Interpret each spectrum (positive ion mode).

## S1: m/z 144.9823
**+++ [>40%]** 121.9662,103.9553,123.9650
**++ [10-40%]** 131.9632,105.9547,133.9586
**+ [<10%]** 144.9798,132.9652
Likely inorganic or metal-containing ion. Confidence 0.80. RT 9.1 min.

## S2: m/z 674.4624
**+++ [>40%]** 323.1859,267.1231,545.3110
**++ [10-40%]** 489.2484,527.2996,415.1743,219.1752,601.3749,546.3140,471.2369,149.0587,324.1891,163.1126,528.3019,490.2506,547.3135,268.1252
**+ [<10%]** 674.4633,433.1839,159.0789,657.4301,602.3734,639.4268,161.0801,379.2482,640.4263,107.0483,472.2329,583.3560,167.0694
Likely CC(C)(C)c1cc(CCC(=O)OCC(CO)(CO)COC(=O)CCc2cc(C(C)(C)C)c(O)c(C(C)(C)C)c2)cc(C(C)(C)C)c1O (C39H60O8, [M+NH4]+). Confidence 0.72. RT 9.6 min.
Peak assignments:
  m/z 674.4633 C39H64NO8+ (precursor)
  m/z 639.4268 C39H59O7+
  m/z 601.3749 C35H53O8+
  m/z 545.3110 C31H45O8+
  m/z 489.2484 C27H37O8+
  m/z 433.1839 C23H29O8+
  m/z 379.2482 C22H35O5+
  m/z 323.1859 C18H27O5+
  m/z 267.1231 C14H19O5+
  m/z 219.1752 C15H23O+
  m/z 167.0694 C9H11O3+
  m/z 163.1126 C11H15O+
  m/z 161.0801 C7H13O4+
  m/z 149.0587 C9H9O2+
  m/z 107.0483 C7H7O+ hydroxybenzyl
Candidates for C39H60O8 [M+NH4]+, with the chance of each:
  CC(C)(C)c1cc(CCC(=O)OCC(CO)(CO)COC(=O)CCc2cc(C(C)(C)C)c(O)c(C(C)(C)C)c2)cc(C(C)(C)C)c1O 72%
  none of these 28%

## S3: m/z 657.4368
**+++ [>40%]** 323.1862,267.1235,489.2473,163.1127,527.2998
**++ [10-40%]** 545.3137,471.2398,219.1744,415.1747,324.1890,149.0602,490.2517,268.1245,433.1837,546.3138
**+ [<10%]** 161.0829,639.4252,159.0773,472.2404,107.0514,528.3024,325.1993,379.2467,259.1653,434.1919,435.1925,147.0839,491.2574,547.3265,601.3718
[M+H]+ of C39H60O8; best candidate, uncertain: CC(C)(C)c1cc(CCC(=O)OCC(CO)(CO)COC(=O)CCc2cc(C(C)(C)C)c(O)c(C(C)(C)C)c2)cc(C(C)(C)C)c1O. Confidence 0.62. RT 9.6 min.
Peak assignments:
  m/z 639.4252 C39H59O7+
  m/z 601.3718 C35H53O8+
  m/z 547.3265 C31H47O8+
  m/z 545.3137 C31H45O8+
  m/z 527.2998 C31H43O7+
  m/z 489.2473 C27H37O8+
  m/z 471.2398 C27H35O7+
  m/z 433.1837 C23H29O8+
  m/z 415.1747 C23H27O7+
  m/z 379.2467 C22H35O5+
  m/z 325.1993 C18H29O5+
  m/z 323.1862 C18H27O5+
  m/z 267.1235 C14H19O5+
  m/z 219.1744 C15H23O+
  m/z 149.0602 C9H9O2+
Candidates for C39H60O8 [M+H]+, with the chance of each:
  CC(C)(C)c1cc(CCC(=O)OCC(CO)(CO)COC(=O)CCc2cc(C(C)(C)C)c(O)c(C(C)(C)C)c2)cc(C(C)(C)C)c1O 62%
  CC(C)(C)c1cc(CCC(=O)OCC(C)(COC(=O)CCc2cc(C(C)(C)C)c(O)c(C(C)(C)C)c2)C(O)O)cc(C(C)(C)C)c1O 7%
  none of these 31%

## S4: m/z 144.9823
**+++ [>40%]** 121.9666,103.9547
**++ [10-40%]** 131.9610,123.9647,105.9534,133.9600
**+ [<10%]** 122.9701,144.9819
Likely inorganic or metal-containing ion. Confidence 0.80. RT 9.6 min.

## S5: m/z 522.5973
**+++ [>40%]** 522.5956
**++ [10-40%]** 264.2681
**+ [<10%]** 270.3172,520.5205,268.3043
Ion formula C36H76N+; adduct and structure open. RT 10.4 min.

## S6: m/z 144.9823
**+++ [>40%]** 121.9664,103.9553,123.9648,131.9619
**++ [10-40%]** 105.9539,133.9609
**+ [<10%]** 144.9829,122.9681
Likely inorganic or metal-containing ion. Confidence 0.80. RT 10.7 min.

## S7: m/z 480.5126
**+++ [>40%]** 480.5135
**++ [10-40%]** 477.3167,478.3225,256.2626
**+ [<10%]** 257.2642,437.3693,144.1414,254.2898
Ion formula probably C32H66NO+. RT 10.9 min.

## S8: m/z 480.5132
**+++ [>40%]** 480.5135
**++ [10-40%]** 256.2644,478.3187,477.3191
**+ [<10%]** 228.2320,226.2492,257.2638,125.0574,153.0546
Tentatively N-tetradecyloctadecanamide, CCCCCCCCCCCCCCCCCC(=O)NCCCCCCCCCCCCCC or a related isomer (C32H65NO, [M+H]+). RT 11.1 min.

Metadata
MS platform: maXis
Study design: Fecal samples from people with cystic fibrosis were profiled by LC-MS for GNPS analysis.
Sample: run type: blank
Project: CF Fecal study
